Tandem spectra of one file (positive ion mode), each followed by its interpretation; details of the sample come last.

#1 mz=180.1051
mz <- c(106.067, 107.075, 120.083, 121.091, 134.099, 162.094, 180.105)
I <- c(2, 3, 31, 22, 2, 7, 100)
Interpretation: Neutral losses: H2O to 162.094, C2H4O2 to 120.083. Retention 5.3 min.

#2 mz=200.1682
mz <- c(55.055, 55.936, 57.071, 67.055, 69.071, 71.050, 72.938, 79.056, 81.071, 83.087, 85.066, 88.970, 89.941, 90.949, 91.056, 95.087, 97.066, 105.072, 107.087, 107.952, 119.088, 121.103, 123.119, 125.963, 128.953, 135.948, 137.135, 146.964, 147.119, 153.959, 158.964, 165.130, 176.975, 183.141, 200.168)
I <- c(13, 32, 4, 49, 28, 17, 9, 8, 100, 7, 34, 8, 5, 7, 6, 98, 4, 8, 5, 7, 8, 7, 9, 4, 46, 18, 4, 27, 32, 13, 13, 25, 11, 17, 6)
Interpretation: Neutral losses: NH3 to 183.141, H2O + NH3 to 165.130. Retention 5.3 min.

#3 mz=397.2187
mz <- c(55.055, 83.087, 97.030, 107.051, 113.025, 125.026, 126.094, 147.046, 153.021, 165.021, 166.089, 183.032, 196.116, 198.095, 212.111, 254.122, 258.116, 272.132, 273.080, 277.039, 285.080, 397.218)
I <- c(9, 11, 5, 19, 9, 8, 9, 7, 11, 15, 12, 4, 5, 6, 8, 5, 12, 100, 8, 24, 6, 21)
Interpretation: Tentative composition C19H34NaO7+. Another ion of the same compound would help confirm this. Much of the strong signal is not assigned to this ion. Retention 5.3 min.

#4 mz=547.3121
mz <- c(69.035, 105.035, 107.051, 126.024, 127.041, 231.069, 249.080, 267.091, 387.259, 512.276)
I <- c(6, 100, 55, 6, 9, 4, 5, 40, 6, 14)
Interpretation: Neutral losses: H2O + NH3 to 512.276. Fragments with one fitting formula: 69.035 C4H5O+. Retention 5.3 min.

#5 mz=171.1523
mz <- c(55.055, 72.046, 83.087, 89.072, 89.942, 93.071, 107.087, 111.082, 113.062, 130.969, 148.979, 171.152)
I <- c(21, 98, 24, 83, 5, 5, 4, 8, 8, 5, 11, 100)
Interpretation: Fragments with one fitting formula: 83.087 C6H11+, 72.046 C3H6NO+, 55.055 C4H7+. Retention 5.3 min.

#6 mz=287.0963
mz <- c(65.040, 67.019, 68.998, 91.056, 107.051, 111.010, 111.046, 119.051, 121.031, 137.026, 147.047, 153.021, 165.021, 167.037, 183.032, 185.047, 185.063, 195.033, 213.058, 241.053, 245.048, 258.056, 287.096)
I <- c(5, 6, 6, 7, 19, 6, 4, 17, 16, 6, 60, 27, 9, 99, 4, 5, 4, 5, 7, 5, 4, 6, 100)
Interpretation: Fragments with one fitting formula: 67.019 C4H3O+, 65.040 C5H5+. Ranked ion formulas (unconfirmed): C13H19O5S+ (90% of fragment height). Retention 5.3 min.

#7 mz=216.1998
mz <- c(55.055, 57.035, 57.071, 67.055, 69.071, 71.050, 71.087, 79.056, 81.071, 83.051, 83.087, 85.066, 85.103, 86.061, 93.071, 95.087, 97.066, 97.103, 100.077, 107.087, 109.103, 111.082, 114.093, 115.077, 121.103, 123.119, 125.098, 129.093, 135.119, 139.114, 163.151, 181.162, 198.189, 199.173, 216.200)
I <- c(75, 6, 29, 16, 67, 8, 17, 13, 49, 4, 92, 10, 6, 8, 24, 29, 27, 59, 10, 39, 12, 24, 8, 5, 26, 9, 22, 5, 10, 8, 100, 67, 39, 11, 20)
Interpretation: Neutral losses: NH3 to 199.173, H2O to 198.189, H2O + NH3 to 181.162. Retention 5.4 min.

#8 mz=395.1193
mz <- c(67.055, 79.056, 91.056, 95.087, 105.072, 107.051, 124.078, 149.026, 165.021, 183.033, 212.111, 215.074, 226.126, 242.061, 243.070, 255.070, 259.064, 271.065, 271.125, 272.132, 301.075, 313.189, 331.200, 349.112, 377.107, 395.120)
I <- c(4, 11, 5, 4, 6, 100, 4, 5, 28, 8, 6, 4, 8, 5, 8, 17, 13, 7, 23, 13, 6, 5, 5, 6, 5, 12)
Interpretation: Fragments with one fitting formula: 79.056 C6H7+. Ranked ion formulas (unconfirmed): C19H24ClN2O3S+ (93% of fragment height). Retention 5.4 min.

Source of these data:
Species: Mus musculus
MS platform: Q Exactive
Project: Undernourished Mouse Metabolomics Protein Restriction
